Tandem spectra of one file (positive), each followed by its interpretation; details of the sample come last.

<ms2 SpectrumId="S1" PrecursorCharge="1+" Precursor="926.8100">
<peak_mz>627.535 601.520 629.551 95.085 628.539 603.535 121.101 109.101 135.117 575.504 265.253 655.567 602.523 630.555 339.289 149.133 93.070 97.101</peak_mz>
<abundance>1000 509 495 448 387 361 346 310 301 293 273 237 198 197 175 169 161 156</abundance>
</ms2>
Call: Tentative composition C59H108NO6+. Retention time: 1671 s.
Peak formulas, by exact mass: 93.070 C7H9+ | 95.085 C7H11+ | 97.101 C7H13+ | 109.101 C8H13+ | 121.101 C9H13+ | 135.117 C10H15+ | 149.133 C11H17+ | 265.253 C18H33O+ | 339.289 C21H39O3+ | 575.504 C37H67O4+ | 601.520 C39H69O4+ | 603.535 C39H71O4+ | 627.535 C41H71O4+ | 629.551 C41H73O4+ | 655.567 C43H75O4+

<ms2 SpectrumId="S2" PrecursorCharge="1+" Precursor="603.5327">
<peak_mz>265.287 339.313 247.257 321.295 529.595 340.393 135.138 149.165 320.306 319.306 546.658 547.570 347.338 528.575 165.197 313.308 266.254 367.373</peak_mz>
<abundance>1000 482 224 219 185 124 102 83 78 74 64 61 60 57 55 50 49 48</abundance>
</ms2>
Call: Tentative composition C39H71O4+. This scan alone may not settle the call. Retention time: 1672 s.

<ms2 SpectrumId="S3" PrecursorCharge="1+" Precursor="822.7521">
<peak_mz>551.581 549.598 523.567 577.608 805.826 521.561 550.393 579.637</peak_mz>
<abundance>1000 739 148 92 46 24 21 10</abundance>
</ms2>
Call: Tentative composition C51H100NO6+. This scan alone may not settle the call. Retention time: 1674 s.

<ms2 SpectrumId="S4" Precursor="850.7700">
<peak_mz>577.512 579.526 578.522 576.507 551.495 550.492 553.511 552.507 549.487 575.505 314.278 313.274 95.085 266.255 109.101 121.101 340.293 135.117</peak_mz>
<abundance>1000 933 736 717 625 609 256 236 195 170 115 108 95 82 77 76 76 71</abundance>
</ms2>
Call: Low-mass fragments fit 135.117 C10H15+, 121.101 C9H13+, 109.101 C8H13+, 95.085 C7H11+. Retention time: 1674 s.

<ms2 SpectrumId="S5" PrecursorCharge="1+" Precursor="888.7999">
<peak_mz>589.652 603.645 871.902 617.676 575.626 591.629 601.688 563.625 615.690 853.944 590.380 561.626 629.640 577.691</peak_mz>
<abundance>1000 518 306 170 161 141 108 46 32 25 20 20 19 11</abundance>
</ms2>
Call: The ion is C56H106NO6+. This scan alone may not settle the call. Confidence 0.92. Retention time: 1679 s.
Peak formulas, by exact mass: 603.645 C42H83O+

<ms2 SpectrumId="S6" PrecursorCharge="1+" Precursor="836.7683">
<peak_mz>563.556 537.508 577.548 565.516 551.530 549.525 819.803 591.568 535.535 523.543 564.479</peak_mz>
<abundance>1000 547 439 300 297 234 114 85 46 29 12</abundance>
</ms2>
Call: Tentative composition C52H102NO6+. Retention time: 1680 s.

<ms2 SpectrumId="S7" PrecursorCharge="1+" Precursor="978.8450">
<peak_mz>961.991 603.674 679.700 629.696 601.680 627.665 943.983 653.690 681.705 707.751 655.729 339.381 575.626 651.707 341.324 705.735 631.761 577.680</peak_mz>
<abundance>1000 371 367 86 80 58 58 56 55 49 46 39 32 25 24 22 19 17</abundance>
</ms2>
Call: Tentative composition C63H112NO6+. Much of the strong signal is not assigned to this ion. Retention time: 1685 s.

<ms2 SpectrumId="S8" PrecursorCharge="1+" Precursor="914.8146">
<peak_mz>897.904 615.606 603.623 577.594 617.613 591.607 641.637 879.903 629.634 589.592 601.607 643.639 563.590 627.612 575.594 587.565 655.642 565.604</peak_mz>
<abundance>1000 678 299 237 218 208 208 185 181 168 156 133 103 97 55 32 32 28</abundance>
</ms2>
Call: Tentative composition C58H108NO6+. Retention time: 1687 s.

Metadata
Organism: Homo sapiens
Acquired on: LTQ Orbitrap Velos
Study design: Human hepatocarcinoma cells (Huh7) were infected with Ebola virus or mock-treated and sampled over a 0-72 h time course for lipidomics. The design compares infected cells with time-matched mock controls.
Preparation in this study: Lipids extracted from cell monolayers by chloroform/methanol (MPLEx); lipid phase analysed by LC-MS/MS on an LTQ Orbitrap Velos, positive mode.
Sample metadata: time: 0 h; treatment: mock infection (no virus); material: hepatocarcinoma cell line cells; method: lipidomics LC-MS/MS positive mode, LTQ Orbitrap Velos; extract: chloroform/methanol lipid phase (MPLEx)
Title: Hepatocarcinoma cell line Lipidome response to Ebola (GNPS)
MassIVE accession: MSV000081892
